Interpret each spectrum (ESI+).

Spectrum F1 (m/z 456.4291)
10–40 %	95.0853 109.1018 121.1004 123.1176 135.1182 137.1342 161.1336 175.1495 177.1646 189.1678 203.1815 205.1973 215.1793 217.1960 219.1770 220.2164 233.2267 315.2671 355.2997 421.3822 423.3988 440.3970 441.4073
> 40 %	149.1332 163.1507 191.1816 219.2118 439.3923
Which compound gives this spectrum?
By mass alone: 149.1332 C11H17+, 135.1182 C10H15+, 123.1176 C9H15+, 109.1018 C8H13+. No confident formula. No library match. Elutes at 18.1 min.

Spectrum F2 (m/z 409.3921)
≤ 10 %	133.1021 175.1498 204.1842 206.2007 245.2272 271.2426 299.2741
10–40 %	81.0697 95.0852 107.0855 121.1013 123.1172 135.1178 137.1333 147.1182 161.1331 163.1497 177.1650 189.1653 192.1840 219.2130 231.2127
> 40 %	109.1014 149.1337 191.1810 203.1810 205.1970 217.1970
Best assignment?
Possibly a dimer of the ion at 205.1970. By mass alone: 163.1497 C12H19+, 149.1337 C11H17+, 137.1333 C10H17+, 135.1178 C10H15+, 123.1172 C9H15+. No confident formula. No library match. Elutes at 18.1 min.

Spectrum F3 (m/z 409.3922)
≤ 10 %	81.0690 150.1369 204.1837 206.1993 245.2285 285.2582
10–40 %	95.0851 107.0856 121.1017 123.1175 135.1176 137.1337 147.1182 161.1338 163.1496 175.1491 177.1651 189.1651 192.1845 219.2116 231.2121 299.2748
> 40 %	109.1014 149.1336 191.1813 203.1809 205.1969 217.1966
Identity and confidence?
Possibly a dimer of the ion at 205.1969. By mass alone: 163.1496 C12H19+, 149.1336 C11H17+, 137.1337 C10H17+, 135.1176 C10H15+, 123.1175 C9H15+, 121.1017 C9H13+. No confident formula. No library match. Elutes at 18.1 min.

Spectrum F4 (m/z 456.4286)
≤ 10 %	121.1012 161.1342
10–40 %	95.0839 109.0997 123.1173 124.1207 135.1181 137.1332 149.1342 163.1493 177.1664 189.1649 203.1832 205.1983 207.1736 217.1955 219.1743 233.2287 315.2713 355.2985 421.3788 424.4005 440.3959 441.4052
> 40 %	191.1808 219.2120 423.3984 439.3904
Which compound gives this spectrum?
By mass alone: 163.1493 C12H19+, 137.1332 C10H17+, 135.1181 C10H15+, 123.1173 C9H15+. No confident formula. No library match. Elutes at 18.1 min.

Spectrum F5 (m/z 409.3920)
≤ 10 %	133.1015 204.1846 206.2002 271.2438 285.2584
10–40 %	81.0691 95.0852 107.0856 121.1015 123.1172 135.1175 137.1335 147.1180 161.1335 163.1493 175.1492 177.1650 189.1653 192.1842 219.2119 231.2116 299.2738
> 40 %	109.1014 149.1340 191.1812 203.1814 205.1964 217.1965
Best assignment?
By mass alone: 163.1493 C12H19+, 149.1340 C11H17+, 137.1335 C10H17+, 135.1175 C10H15+, 123.1172 C9H15+, 121.1015 C9H13+. No confident formula. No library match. Elutes at 18.1 min.

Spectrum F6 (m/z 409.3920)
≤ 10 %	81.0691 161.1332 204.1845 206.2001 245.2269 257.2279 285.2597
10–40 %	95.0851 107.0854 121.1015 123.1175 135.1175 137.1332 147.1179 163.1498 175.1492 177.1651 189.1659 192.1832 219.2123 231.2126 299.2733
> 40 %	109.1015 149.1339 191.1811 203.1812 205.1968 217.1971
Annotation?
Possibly a dimer of the ion at 205.1968. By mass alone: 149.1339 C11H17+, 137.1332 C10H17+, 135.1175 C10H15+, 123.1175 C9H15+, 121.1015 C9H13+, 109.1015 C8H13+. No confident formula. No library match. Elutes at 18.1 min.

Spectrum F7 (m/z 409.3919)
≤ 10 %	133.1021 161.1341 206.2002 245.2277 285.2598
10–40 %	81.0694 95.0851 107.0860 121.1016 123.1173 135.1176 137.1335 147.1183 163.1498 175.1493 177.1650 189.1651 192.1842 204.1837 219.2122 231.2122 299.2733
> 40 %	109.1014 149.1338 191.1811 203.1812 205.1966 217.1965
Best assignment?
By mass alone: 149.1338 C11H17+, 137.1335 C10H17+, 135.1176 C10H15+, 123.1173 C9H15+, 121.1016 C9H13+, 107.0860 C8H11+. No confident formula. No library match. Elutes at 18.1 min.

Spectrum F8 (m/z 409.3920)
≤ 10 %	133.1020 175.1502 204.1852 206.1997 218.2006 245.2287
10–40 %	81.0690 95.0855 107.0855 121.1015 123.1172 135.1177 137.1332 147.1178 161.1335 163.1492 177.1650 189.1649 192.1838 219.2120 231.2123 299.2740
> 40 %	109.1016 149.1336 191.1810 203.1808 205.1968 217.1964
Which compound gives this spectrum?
Possibly a dimer of the ion at 205.1968. By mass alone: 163.1492 C12H19+, 149.1336 C11H17+, 137.1332 C10H17+, 135.1177 C10H15+, 123.1172 C9H15+, 121.1015 C9H13+, 109.1016 C8H13+. No confident formula. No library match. Elutes at 18.1 min.

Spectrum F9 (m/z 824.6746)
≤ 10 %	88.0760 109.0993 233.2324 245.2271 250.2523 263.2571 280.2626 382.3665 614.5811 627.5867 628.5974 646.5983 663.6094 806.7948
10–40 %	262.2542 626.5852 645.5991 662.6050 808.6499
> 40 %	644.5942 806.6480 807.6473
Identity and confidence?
Losses from the precursor: NH3 to 807.6473. By mass alone: 88.0760 C4H10NO+. No confident formula. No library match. Elutes at 18.1 min.

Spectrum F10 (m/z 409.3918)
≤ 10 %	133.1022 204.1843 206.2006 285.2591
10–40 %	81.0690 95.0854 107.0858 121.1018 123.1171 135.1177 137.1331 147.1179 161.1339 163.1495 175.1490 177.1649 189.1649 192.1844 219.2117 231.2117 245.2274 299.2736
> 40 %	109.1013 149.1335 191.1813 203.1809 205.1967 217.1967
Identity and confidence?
Possibly a dimer of the ion at 205.1967. By mass alone: 163.1495 C12H19+, 149.1335 C11H17+, 137.1331 C10H17+, 135.1177 C10H15+, 123.1171 C9H15+, 121.1018 C9H13+, 107.0858 C8H11+. No confident formula. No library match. Elutes at 18.1 min.

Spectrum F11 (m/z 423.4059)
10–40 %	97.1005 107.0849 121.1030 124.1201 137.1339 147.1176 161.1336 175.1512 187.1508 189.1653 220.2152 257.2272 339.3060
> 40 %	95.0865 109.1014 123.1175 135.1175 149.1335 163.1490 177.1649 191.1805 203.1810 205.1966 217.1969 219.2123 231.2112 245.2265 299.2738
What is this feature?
By mass alone: 163.1490 C12H19+, 149.1335 C11H17+, 137.1339 C10H17+, 135.1175 C10H15+, 123.1175 C9H15+, 97.1005 C7H13+, 95.0865 C7H11+. No confident formula. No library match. Elutes at 18.1 min.

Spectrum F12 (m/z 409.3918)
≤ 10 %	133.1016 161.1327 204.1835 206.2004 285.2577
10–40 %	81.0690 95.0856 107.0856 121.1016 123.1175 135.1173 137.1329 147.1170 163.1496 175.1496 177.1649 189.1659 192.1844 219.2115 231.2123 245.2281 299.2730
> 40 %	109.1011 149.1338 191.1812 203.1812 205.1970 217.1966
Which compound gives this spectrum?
Possibly a dimer of the ion at 205.1970. By mass alone: 163.1496 C12H19+, 149.1338 C11H17+, 147.1170 C11H15+, 137.1329 C10H17+, 135.1173 C10H15+, 123.1175 C9H15+, 121.1016 C9H13+. No confident formula. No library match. Elutes at 18.1 min.

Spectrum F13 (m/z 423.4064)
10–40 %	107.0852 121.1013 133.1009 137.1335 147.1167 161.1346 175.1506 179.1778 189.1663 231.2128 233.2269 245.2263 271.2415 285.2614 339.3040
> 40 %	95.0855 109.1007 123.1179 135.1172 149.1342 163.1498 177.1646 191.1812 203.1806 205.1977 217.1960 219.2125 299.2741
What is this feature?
By mass alone: 137.1335 C10H17+, 135.1172 C10H15+, 123.1179 C9H15+. No confident formula. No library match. Elutes at 18.2 min.

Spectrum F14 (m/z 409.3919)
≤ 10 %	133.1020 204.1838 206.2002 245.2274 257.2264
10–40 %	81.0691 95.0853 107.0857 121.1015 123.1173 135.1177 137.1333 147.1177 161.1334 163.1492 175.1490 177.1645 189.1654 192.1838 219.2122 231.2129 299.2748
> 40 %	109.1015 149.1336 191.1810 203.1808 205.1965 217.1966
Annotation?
By mass alone: 163.1492 C12H19+, 149.1336 C11H17+, 137.1333 C10H17+, 135.1177 C10H15+, 123.1173 C9H15+, 121.1015 C9H13+, 109.1015 C8H13+. No confident formula. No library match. Elutes at 18.2 min.

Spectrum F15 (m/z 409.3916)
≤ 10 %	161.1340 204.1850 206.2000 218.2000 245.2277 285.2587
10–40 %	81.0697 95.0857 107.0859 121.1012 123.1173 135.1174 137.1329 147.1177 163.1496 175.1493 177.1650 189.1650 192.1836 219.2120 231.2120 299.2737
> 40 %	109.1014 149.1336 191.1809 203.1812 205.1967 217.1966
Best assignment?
Possibly a dimer of the ion at 205.1967. By mass alone: 163.1496 C12H19+, 149.1336 C11H17+, 137.1329 C10H17+, 135.1174 C10H15+, 123.1173 C9H15+, 107.0859 C8H11+. No confident formula. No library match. Elutes at 18.2 min.

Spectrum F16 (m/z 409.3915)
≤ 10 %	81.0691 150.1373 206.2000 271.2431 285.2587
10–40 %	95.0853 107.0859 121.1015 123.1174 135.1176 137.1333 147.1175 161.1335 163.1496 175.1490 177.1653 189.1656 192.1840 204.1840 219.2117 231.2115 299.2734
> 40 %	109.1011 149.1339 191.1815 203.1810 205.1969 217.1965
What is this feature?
Possibly a dimer of the ion at 205.1969. By mass alone: 163.1496 C12H19+, 149.1339 C11H17+, 137.1333 C10H17+, 135.1176 C10H15+, 123.1174 C9H15+, 121.1015 C9H13+, 107.0859 C8H11+. No confident formula. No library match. Elutes at 18.2 min.

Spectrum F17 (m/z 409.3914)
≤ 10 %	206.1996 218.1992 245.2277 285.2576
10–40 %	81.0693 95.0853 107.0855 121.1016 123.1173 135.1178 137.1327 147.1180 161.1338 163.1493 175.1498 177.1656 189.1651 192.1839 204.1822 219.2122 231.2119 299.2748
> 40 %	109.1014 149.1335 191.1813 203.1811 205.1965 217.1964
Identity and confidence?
Possibly a dimer of the ion at 205.1965. By mass alone: 163.1493 C12H19+, 149.1335 C11H17+, 137.1327 C10H17+, 135.1178 C10H15+, 123.1173 C9H15+, 121.1016 C9H13+, 109.1014 C8H13+. No confident formula. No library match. Elutes at 18.2 min.

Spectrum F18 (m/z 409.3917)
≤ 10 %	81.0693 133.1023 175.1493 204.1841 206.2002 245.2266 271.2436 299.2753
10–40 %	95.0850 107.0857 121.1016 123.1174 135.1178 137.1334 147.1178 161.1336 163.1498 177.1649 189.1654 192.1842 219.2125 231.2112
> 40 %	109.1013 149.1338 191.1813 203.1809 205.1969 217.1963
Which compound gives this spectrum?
Possibly a dimer of the ion at 205.1969. By mass alone: 149.1338 C11H17+, 137.1334 C10H17+, 135.1178 C10H15+, 123.1174 C9H15+, 121.1016 C9H13+. No confident formula. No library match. Elutes at 18.2 min.

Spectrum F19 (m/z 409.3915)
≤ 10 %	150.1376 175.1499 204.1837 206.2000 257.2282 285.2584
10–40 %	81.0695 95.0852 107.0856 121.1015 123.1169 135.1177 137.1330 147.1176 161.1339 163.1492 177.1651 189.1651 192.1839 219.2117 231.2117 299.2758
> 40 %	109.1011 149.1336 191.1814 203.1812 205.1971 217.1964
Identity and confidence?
Possibly a dimer of the ion at 205.1971. By mass alone: 163.1492 C12H19+, 149.1336 C11H17+, 137.1330 C10H17+, 135.1177 C10H15+, 121.1015 C9H13+. No confident formula. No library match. Elutes at 18.2 min.

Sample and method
Organism or sample type: Euphorbia myrsinites
Mass spectrometer: Maxis II q-TOF
Study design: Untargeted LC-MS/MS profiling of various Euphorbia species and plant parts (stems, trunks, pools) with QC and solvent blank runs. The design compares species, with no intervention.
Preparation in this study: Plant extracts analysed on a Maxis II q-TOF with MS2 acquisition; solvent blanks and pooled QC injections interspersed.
Material: stem
Title: Various plant parts
